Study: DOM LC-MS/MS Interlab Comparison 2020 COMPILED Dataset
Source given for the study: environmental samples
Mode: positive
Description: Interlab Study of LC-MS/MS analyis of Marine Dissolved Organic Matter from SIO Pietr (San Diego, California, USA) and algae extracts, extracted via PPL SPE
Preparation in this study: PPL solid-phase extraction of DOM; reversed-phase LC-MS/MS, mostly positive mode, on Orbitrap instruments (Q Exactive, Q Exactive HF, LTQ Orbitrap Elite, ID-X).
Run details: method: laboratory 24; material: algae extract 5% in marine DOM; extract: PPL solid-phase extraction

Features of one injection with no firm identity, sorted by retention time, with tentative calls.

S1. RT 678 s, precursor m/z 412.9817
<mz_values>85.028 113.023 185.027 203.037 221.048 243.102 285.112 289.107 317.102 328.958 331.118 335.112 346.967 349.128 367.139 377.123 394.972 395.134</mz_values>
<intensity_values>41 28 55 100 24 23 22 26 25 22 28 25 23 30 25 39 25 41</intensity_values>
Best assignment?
Neutral losses: H2O to 394.972. Fragments with one fitting formula: 113.023 C5H5O3+, 85.028 C4H5O2+.

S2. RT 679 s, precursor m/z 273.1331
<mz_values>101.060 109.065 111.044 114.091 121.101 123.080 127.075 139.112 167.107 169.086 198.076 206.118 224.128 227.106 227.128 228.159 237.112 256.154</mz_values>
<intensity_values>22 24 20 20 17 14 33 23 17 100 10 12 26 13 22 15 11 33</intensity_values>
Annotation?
Neutral losses: 2 H2O to 237.112, CH2O2 to 227.128, C6H10O4 to 127.075. Fragments with one fitting formula: 169.086 C9H13O3+, 139.112 C9H15O+, 127.075 C7H11O2+, 123.080 C8H11O+, 121.101 C9H13+, 114.091 C6H12NO+, 111.044 C6H7O2+, 109.065 C7H9O+, 101.060 C5H9O2+.

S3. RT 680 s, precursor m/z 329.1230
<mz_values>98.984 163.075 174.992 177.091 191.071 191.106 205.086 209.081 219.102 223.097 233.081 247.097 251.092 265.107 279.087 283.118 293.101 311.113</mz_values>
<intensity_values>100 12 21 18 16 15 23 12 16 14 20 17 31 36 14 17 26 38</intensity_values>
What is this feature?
Ion C15H21O8+, likely [M+H]+ of C15H20O8; structure open. Estimated probability 0.86.
Chance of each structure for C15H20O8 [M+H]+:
  Anisatin, CC1CC(O)C2(O)C13CC(OC(=O)C3O)C(C)(O)C21COC1=O (9%)
  CC1CC(O)C2(O)C13CC(OC(=O)C3O)C1(O)C(=O)OCC12C (4%)
  something else (87%)
Peaks:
  311.113 C15H19O7+ loss of H2O
  293.101 C15H17O6+ loss of 2 H2O
  283.118 C14H19O6+ loss of CH2O2
  279.087 C14H15O6+ loss of CH6O2
  265.107 C14H17O5+ loss of CH2O2 + H2O
  251.092 C13H15O5+ loss of C2H6O3
  247.097 C14H15O4+ loss of CH6O4
  233.081 C13H13O4+ loss of C2H8O4
  223.097 C12H15O4+
  219.102 C13H15O3+
  209.081 C11H13O4+
  205.086 C12H13O3+
  191.106 C12H15O2+
  191.071 C11H11O3+
  177.091 C11H13O2+
  163.075 C10H11O2+

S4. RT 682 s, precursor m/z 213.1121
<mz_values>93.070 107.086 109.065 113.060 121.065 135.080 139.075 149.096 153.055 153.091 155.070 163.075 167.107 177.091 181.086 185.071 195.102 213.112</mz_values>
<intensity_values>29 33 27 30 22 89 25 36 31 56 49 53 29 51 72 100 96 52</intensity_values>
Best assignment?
Ion C11H17O4+, likely [M+H]+ of C11H16O4; structure open. Estimated probability 0.87.
Peaks:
  213.112 precursor
  195.102 C11H15O3+ loss of H2O
  181.086 C10H13O3+ loss of CH4O
  177.091 C11H13O2+ loss of 2 H2O
  167.107 C10H15O2+ loss of CH2O2
  163.075 C10H11O2+ loss of CH6O2
  155.070 C8H11O3+ loss of C3H6O
  153.091 C9H13O2+ loss of C2H4O2
  153.055 C8H9O3+ loss of C3H8O
  149.096 C10H13O+ loss of CH2O2 + H2O
  139.075 C8H11O2+ loss of C3H6O2
  135.080 C9H11O+ loss of C2H6O3
  121.065 C8H9O+ loss of C3H8O3
  113.060 C6H9O2+
  109.065 C7H9O+
  107.086 C8H11+
  93.070 C7H9+

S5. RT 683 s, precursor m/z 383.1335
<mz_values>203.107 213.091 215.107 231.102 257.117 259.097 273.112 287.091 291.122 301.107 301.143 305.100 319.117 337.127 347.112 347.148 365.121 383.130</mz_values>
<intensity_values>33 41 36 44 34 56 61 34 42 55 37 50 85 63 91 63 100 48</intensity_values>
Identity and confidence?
Ion C18H23O9+, likely [M+H]+ of C18H22O9; structure open. Estimated probability 0.90.
Peaks:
  383.130 precursor
  347.112 C18H19O7+ loss of 2 H2O
  301.107 C17H17O5+ loss of CH6O4
  287.091 C16H15O5+ loss of C2H8O4
  273.112 C16H17O4+
  259.097 C15H15O4+
  257.117 C16H17O3+
  231.102 C14H15O3+
  215.107 C14H15O2+
  213.091 C14H13O2+
  203.107 C13H15O2+

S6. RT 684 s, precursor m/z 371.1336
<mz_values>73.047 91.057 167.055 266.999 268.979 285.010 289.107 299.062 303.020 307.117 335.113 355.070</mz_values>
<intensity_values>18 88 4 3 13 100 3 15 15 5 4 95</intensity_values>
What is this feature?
Reads as siloxane background ion. Estimated probability 0.95.

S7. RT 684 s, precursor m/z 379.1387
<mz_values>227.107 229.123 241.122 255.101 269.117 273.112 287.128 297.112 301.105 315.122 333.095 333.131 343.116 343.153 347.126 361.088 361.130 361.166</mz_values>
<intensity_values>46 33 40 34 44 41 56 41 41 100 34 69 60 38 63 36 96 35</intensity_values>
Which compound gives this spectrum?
No annotation.

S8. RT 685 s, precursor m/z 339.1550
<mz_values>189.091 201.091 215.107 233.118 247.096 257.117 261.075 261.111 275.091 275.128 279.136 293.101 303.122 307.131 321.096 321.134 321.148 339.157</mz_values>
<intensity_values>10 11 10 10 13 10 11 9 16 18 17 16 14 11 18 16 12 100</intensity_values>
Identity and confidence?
Tentative composition C16H23N2O6+. This spectrum alone may not be enough to confirm it. Estimated probability 0.71.
Chance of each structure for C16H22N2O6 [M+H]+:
  COC(=O)C(N)CCC(=O)NC(Cc1ccc(O)cc1)C(=O)OC (17%)
  something else (83%)
Peaks:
  339.157 precursor
  293.101 C15H17O6+ loss of CH6N2
  275.091 C15H15O5+ loss of CH8N2O
  261.075 C14H13O5+ loss of C2H10N2O
  247.096 C14H15O4+ loss of C2H8N2O2
  233.118 C14H17O3+
  215.107 C14H15O2+
  201.091 C13H13O2+
  189.091 C12H13O2+

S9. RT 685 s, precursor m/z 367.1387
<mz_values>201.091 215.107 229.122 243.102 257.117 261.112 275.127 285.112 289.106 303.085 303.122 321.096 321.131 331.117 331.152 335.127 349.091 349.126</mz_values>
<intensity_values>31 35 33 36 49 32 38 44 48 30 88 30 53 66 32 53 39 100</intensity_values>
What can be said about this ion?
Ion C18H23O8+, likely [M+H]+ of C18H22O8; structure open. Estimated probability 0.97.
Peaks:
  331.117 C18H19O6+ loss of 2 H2O
  321.096 C16H17O7+ loss of C2H6O
  303.122 C17H19O5+ loss of CH2O2 + H2O
  285.112 C17H17O4+ loss of CH6O4
  275.127 C16H19O4+ loss of C2H4O4
  261.112 C15H17O4+
  257.117 C16H17O3+
  243.102 C15H15O3+
  229.122 C15H17O2+
  215.107 C14H15O2+
  201.091 C13H13O2+

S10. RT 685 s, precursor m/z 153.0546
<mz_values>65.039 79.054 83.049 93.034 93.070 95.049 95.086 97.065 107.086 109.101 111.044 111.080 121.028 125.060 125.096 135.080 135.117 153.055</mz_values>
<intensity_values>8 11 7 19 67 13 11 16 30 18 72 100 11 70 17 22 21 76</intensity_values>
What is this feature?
The ion is C8H9O3+. Estimated probability 1.00.
Peaks:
  153.055 precursor
  125.060 C7H9O2+ loss of CO
  121.028 C7H5O2+ loss of CH4O
  111.044 C6H7O2+ loss of C2H2O
  97.065 C6H9O+ loss of C2O2
  95.049 C6H7O+ loss of C2H2O2
  93.034 C6H5O+ loss of C2H4O2
  83.049 C5H7O+ loss of C3H2O2
  79.054 C6H7+ loss of C2H2O3
  65.039 C5H5+ loss of C3H4O3

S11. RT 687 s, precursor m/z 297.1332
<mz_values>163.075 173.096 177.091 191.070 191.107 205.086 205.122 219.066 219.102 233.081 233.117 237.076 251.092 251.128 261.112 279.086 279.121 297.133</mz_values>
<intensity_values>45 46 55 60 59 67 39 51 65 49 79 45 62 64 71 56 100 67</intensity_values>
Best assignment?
Ion C15H21O6+, likely [M+H]+ of C15H20O6; structure open. Estimated probability 0.92.
Peaks:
  297.133 precursor
  261.112 C15H17O4+ loss of 2 H2O
  251.128 C14H19O4+ loss of CH2O2
  251.092 C13H15O5+ loss of C2H6O
  237.076 C12H13O5+ loss of C3H8O
  233.117 C14H17O3+ loss of CH2O2 + H2O
  233.081 C13H13O4+ loss of C2H8O2
  219.102 C13H15O3+ loss of C2H6O3
  219.066 C12H11O4+ loss of C3H10O2
  205.122 C13H17O2+ loss of C2H4O4
  205.086 C12H13O3+ loss of C3H8O3
  191.107 C12H15O2+
  191.070 C11H11O3+
  177.091 C11H13O2+
  173.096 C12H13O+
  163.075 C10H11O2+

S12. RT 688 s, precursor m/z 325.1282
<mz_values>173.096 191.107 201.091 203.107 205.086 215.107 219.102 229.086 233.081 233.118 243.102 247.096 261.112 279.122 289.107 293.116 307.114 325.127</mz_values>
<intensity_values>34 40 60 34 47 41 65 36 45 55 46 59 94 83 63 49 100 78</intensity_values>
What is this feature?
Ion C16H21O7+, likely [M+H]+ of C16H20O7; structure open. Estimated probability 0.88.
Peaks:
  325.127 precursor
  289.107 C16H17O5+ loss of 2 H2O
  261.112 C15H17O4+ loss of CH2O2 + H2O
  247.096 C14H15O4+ loss of C2H6O3
  243.102 C15H15O3+ loss of CH6O4
  233.118 C14H17O3+ loss of C2H4O4
  233.081 C13H13O4+ loss of C3H8O3
  229.086 C14H13O3+ loss of C2H8O4
  219.102 C13H15O3+
  215.107 C14H15O2+
  205.086 C12H13O3+
  203.107 C13H15O2+
  201.091 C13H13O2+
  191.107 C12H15O2+
  173.096 C12H13O+

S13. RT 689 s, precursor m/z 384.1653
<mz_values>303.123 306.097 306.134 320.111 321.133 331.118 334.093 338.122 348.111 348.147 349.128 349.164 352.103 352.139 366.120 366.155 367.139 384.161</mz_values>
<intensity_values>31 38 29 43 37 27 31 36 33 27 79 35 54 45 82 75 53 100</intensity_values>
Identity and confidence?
The ion is C18H26NO8+. Estimated probability 0.98.
Peaks:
  384.161 precursor
  367.139 C18H23O8+ loss of NH3
  366.155 C18H24NO7+ loss of H2O
  352.139 C17H22NO7+ loss of CH4O
  349.128 C18H21O7+ loss of H2O + NH3
  331.118 C18H19O6+ loss of 2 H2O + NH3
  321.133 C17H21O6+ loss of CH5NO2
  306.134 C16H20NO5+ loss of C2H6O3
  306.097 C15H16NO6+ loss of C3H10O2
  303.123 C17H19O5+ loss of CH7NO3

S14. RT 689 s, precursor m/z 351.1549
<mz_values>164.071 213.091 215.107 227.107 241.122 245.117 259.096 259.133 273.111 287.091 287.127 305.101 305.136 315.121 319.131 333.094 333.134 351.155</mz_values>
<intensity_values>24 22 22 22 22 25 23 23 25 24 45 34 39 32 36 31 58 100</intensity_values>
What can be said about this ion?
Tentative composition C17H23N2O6+. This scan alone may not settle the call. Estimated probability 0.71.
Peaks:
  351.155 precursor
  259.133 C16H19O3+ loss of CH4N2O3
  259.096 C15H15O4+ loss of C2H8N2O2
  245.117 C15H17O3+
  241.122 C16H17O2+
  227.107 C15H15O2+
  215.107 C14H15O2+
  213.091 C14H13O2+
  164.071 C9H10NO2+

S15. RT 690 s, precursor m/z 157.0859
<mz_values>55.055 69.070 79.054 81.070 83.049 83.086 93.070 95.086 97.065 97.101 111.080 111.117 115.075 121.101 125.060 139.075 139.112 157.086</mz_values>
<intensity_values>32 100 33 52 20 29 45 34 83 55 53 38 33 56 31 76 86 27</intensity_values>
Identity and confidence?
Ion C8H13O3+, likely [M+H]+ of C8H12O3; structure open. Estimated probability 0.76.
Peaks:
  157.086 precursor
  139.075 C8H11O2+ loss of H2O
  125.060 C7H9O2+ loss of CH4O
  115.075 C6H11O2+ loss of C2H2O
  111.080 C7H11O+ loss of CH2O2
  97.065 C6H9O+ loss of C2H4O2
  95.086 C7H11+ loss of CH2O3
  93.070 C7H9+ loss of CH2O2 + H2O
  83.086 C6H11+ loss of C2H2O3
  83.049 C5H7O+ loss of C3H6O2
  81.070 C6H9+ loss of C2H4O3
  79.054 C6H7+ loss of C2H6O3
  69.070 C5H9+ loss of C3H4O3
  55.055 C4H7+

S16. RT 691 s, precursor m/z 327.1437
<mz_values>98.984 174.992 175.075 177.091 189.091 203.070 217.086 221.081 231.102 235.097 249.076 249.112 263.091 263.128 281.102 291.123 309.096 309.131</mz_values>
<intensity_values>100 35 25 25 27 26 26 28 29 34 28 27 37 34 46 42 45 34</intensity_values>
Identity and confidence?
Ion C16H23O7+, likely [M+H]+ of C16H22O7; structure open. Estimated probability 0.85.
Peaks:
  291.123 C16H19O5+ loss of 2 H2O
  281.102 C14H17O6+ loss of C2H6O
  263.128 C15H19O4+ loss of CH2O2 + H2O
  263.091 C14H15O5+ loss of C2H8O2
  249.112 C14H17O4+ loss of C2H6O3
  249.076 C13H13O5+ loss of C3H10O2
  235.097 C13H15O4+ loss of C3H8O3
  231.102 C14H15O3+ loss of C2H8O4
  221.081 C12H13O4+
  217.086 C13H13O3+
  189.091 C12H13O2+
  177.091 C11H13O2+
  175.075 C11H11O2+

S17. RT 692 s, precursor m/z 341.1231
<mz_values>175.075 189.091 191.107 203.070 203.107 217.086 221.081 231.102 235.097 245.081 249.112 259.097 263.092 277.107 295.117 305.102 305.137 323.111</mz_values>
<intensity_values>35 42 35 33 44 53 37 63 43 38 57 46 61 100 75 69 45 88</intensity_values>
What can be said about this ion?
Neutral losses: 2 H2O to 305.102, CH2O2 to 295.117, CH2O2 + H2O to 277.107.

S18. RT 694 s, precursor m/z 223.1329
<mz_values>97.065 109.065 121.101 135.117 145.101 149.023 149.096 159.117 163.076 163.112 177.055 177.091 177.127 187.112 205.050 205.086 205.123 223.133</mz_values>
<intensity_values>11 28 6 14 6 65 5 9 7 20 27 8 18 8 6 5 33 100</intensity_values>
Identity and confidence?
Ion C13H19O3+, likely [M+H]+ of C13H18O3; structure open. Estimated probability 0.78.
Peaks:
  223.133 precursor
  205.123 C13H17O2+ loss of H2O
  187.112 C13H15O+ loss of 2 H2O
  177.127 C12H17O+ loss of CH2O2
  177.091 C11H13O2+ loss of C2H6O
  163.112 C11H15O+ loss of C2H4O2
  163.076 C10H11O2+ loss of C3H8O
  159.117 C12H15+ loss of CH2O2 + H2O
  149.096 C10H13O+ loss of C3H6O2
  145.101 C11H13+ loss of C2H6O3
  135.117 C10H15+ loss of C3H4O3
  121.101 C9H13+
  109.065 C7H9O+
  97.065 C6H9O+

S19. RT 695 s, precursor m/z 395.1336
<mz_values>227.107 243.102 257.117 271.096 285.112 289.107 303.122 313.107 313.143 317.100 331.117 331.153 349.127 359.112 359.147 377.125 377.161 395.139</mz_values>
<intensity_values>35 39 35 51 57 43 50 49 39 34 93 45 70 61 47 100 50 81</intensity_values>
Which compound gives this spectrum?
Neutral losses: 2 H2O to 359.112, CH2O2 + H2O to 331.117.

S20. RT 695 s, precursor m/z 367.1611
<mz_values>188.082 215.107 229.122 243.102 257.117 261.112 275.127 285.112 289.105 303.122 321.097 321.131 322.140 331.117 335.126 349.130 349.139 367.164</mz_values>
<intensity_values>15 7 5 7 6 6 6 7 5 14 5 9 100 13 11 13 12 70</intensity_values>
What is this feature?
Neutral losses: CH3NO to 322.140. Formula candidates: C16H23N4O6+ (score 0.22, explains 65%).

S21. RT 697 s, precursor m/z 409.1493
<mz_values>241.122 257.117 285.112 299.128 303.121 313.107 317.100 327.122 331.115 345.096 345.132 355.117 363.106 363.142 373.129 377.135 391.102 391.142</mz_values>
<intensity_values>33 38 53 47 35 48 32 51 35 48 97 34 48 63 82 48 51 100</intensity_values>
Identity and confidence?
Neutral losses: 2 H2O to 373.129, 3 H2O to 355.117, CH2O2 + H2O to 345.132.

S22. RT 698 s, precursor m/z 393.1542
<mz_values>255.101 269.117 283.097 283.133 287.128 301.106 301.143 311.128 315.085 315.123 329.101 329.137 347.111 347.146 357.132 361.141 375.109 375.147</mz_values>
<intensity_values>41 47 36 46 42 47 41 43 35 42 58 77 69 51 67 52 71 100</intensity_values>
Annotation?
Neutral losses: CH2O2 + H2O to 329.137.

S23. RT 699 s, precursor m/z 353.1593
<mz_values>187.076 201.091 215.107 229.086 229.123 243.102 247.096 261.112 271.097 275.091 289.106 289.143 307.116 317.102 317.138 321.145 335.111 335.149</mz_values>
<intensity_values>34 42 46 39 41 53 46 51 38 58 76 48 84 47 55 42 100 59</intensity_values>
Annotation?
Ion C18H25O7+, likely [M+H]+ of C18H24O7; structure open. Estimated probability 0.97.
Peaks:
  335.149 C18H23O6+ loss of H2O
  317.138 C18H21O5+ loss of 2 H2O
  289.143 C17H21O4+ loss of CH2O2 + H2O
  289.106 C16H17O5+ loss of C2H8O2
  275.091 C15H15O5+ loss of C3H10O2
  271.097 C16H15O4+ loss of C2H10O3
  261.112 C15H17O4+ loss of C3H8O3
  247.096 C14H15O4+
  243.102 C15H15O3+
  229.123 C15H17O2+
  215.107 C14H15O2+
  201.091 C13H13O2+
  187.076 C12H11O2+

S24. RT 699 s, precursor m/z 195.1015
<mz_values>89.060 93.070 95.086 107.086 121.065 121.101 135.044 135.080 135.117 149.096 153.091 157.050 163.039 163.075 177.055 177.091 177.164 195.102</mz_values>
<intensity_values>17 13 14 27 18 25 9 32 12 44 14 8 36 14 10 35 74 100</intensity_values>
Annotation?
The ion is C11H15O3+. Estimated probability 1.00.
Peaks:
  195.102 precursor
  177.091 C11H13O2+ loss of H2O
  163.075 C10H11O2+ loss of CH4O
  153.091 C9H13O2+ loss of C2H2O
  149.096 C10H13O+ loss of CH2O2
  135.080 C9H11O+ loss of C2H4O2
  135.044 C8H7O2+ loss of C3H8O
  121.101 C9H13+ loss of C2H2O3
  121.065 C8H9O+ loss of C3H6O2
  107.086 C8H11+ loss of C3H4O3
  95.086 C7H11+
  93.070 C7H9+

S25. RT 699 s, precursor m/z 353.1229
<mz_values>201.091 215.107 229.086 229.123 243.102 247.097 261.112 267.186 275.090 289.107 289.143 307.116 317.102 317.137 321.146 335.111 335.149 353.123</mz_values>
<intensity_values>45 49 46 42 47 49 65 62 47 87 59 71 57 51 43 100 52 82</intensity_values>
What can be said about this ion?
Ion C17H21O8+, likely [M+H]+ of C17H20O8; structure open. Estimated probability 0.86.
Peaks:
  353.123 precursor
  317.102 C17H17O6+ loss of 2 H2O
  289.107 C16H17O5+ loss of CH2O2 + H2O
  261.112 C15H17O4+ loss of C2H4O4
  247.097 C14H15O4+
  243.102 C15H15O3+
  229.123 C15H17O2+
  229.086 C14H13O3+
  215.107 C14H15O2+
  201.091 C13H13O2+
